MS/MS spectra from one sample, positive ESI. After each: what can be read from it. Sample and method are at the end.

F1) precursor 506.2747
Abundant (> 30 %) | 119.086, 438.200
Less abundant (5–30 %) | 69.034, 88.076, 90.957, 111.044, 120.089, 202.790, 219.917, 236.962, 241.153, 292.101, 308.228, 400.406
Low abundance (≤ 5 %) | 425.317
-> Ion formula probably C27H40NO8+. This ion alone may not settle the call. It comes off at 578 s. CE 35.
Assigned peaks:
- 119.086 C9H11+
- 111.044 C6H7O2+
- 88.076 C4H10NO+
- 69.034 C4H5O+

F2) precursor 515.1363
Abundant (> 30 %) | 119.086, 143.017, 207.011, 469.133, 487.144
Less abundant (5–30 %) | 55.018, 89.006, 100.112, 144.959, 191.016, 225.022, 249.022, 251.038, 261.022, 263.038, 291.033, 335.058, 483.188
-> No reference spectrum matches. Formula: undetermined. Mass differences fit CO to 487.144, CH2O2 to 469.133. Low-mass fragments fit 119.086 C9H11+, 100.112 C6H14N+, 55.018 C3H3O+. It comes off at 583 s. CE 35.

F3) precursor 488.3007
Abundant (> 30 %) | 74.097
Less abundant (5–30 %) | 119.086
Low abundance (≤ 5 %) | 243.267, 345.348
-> Ion formula probably C28H42NO6+. Likely class: Prenol lipids. It comes off at 584 s. CE 35.
Assigned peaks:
- 119.086 C9H11+
- 74.097 C4H12N+

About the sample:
Source: Vibrio cholerae
MS platform: Thermo Fusion Orbitrap
Material: bacterial cells
Strain: N16961 background
Method: rp pos
Sample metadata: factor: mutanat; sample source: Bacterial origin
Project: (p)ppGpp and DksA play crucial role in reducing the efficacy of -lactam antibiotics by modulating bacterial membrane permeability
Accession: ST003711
